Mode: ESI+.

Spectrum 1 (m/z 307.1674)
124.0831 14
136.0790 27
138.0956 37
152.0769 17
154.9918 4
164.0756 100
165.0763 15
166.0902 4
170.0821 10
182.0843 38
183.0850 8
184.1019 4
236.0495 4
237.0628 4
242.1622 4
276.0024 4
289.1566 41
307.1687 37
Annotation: Tentative composition C16H23N2O4+. This scan alone may not settle the call. Some main peaks are unassigned, so the spectrum may be mixed. Eluted at 2.8 min.

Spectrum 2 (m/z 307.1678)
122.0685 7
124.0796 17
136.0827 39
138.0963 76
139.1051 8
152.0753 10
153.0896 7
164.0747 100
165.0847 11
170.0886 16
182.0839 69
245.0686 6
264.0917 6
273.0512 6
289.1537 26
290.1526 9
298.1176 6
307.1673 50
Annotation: Tentative composition C16H23N2O4+. This scan alone may not settle the call. Some main peaks are unassigned, so the spectrum may be mixed. Eluted at 2.8 min.

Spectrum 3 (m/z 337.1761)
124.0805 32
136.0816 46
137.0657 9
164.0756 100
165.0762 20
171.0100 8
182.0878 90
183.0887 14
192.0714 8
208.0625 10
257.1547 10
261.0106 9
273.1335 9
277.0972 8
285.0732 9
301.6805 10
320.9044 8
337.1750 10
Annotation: Tentative composition C17H25N2O5+. This scan alone may not settle the call. Some main peaks are unassigned, so the spectrum may be mixed. Eluted at 2.9 min.

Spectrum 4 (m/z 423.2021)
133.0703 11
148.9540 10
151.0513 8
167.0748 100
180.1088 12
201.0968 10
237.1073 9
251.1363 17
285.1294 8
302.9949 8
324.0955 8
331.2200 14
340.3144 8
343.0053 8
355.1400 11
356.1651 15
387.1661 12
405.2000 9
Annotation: Tentative composition C22H31O8+. This scan alone may not settle the call. Eluted at 3.0 min.

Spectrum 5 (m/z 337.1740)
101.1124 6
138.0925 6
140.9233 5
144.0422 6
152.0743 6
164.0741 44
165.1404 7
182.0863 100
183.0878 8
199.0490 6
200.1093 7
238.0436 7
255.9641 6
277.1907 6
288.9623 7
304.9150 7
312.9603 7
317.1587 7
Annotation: Tentative composition C17H25N2O5+. This scan alone may not settle the call. Some main peaks are unassigned, so the spectrum may be mixed. Eluted at 3.1 min.

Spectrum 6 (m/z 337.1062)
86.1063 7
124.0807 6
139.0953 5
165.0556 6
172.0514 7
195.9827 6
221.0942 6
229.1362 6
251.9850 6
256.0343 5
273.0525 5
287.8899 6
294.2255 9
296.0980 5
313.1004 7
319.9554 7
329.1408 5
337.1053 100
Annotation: Tentative composition C18H18NaO5+. Another ion of the same compound would help confirm this. Eluted at 2.9 min.

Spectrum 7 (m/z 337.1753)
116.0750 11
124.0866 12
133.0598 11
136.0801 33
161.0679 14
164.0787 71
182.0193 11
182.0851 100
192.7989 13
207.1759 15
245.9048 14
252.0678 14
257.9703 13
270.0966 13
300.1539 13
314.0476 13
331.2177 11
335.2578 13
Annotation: Ion C17H25N2O5+, likely [M+H]+ of C17H24N2O5; structure open. This scan alone may not settle the call. Eluted at 2.9 min.

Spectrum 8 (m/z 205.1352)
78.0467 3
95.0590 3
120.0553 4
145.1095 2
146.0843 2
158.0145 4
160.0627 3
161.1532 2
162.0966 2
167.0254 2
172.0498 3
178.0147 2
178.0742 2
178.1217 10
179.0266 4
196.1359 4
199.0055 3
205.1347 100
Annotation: Tentative composition C12H17N2O+. This scan alone may not settle the call. Eluted at 3.0 min.

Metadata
Source: Homo sapiens
Acquired on: impact
Preparation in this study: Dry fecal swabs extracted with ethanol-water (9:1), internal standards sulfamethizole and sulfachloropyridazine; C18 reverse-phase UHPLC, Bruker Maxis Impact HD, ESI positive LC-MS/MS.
Extract: ethanol-water (9:1)
Method: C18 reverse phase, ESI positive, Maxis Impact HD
Time: day 12
Material: feces
Clinical group: healthy
Study: Malawi Legume Study
